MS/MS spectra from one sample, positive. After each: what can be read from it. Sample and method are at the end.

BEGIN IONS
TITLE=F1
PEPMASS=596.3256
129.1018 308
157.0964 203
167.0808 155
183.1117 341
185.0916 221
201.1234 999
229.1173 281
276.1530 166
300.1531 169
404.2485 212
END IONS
No confident formula. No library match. tR 300 s.

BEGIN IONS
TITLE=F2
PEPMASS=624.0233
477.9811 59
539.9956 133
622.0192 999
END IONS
Reads as inorganic or metal-containing ion. A better scan would help confirm this. (p = 0.78). tR 414 s.

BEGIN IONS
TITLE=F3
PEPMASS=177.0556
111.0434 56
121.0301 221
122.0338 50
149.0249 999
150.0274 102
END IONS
Ion formula C10H9O3+; adduct and structure open. A better scan would help confirm this. Much of the strong signal is not assigned to this ion. tR 404 s.

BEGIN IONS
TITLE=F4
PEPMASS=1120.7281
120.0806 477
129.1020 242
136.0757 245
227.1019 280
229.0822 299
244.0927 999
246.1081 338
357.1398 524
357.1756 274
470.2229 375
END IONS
No confident formula. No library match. tR 419 s.

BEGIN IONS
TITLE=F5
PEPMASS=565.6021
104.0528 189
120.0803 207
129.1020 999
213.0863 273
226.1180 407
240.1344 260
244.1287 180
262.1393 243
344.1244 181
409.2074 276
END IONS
No confident formula. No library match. tR 236 s.

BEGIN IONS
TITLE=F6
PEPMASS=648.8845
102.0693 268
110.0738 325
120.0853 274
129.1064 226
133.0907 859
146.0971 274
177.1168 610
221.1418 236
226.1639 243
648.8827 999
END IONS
By mass alone: 146.0971 C10H12N+. No confident formula. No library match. tR 307 s.

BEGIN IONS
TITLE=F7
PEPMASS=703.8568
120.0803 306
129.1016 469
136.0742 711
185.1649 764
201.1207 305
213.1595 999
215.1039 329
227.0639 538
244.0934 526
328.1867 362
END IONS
No confident formula. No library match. tR 281 s.

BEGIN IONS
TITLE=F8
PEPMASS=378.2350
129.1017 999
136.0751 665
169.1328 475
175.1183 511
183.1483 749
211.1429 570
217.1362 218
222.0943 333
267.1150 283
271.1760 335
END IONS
No confident formula. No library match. tR 249 s.

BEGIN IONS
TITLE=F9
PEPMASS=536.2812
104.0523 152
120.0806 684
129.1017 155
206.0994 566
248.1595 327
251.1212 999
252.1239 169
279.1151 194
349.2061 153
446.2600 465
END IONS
No confident formula. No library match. tR 281 s.

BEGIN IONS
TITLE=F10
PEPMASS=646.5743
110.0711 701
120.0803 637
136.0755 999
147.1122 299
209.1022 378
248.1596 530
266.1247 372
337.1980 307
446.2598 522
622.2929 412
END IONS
No confident formula. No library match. tR 329 s.

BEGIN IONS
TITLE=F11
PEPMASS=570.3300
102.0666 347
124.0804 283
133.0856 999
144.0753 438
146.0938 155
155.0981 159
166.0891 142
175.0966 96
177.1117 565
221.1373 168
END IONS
By mass alone: 144.0753 C5H10N3O2+. No confident formula. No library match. tR 329 s.

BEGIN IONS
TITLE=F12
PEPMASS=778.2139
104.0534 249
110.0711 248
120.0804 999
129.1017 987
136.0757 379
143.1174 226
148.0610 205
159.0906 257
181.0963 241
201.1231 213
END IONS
No confident formula. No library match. tR 359 s.

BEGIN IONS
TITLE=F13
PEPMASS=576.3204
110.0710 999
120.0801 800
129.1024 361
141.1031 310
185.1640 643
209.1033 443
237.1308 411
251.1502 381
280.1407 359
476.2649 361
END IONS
Ion formula probably C25H46N5O10+. This spectrum alone may not be enough to confirm it. (p = 0.73). tR 284 s.
Possible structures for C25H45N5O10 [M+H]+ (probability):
- MFO-1, CC(=O)N(O)CCCCCNC(=O)CCC(=O)N(O)CCCCCNC(=O)CCC(=O)N(O)CCCCC(=O)O: 39%
- not listed: 61%
Fragment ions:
- 110.0710: C5H8N3+
- 141.1031: C7H13N2O+
- 185.1640: C10H21N2O+
- 209.1033: C9H13N4O2+

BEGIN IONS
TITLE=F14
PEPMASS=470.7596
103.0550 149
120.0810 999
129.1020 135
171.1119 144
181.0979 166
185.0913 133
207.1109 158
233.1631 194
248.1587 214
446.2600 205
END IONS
By mass alone: 103.0550 C8H7+. No confident formula. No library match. tR 253 s.

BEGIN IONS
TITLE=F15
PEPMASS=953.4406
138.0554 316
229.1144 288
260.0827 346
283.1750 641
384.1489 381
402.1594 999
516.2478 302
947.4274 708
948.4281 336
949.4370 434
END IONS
By mass alone: 138.0554 C7H8NO2+. No confident formula. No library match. tR 276 s.

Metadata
Species: Homo sapiens
MS platform: maXis
Sample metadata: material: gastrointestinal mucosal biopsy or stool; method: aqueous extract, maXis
Dataset: Human dataset
Repository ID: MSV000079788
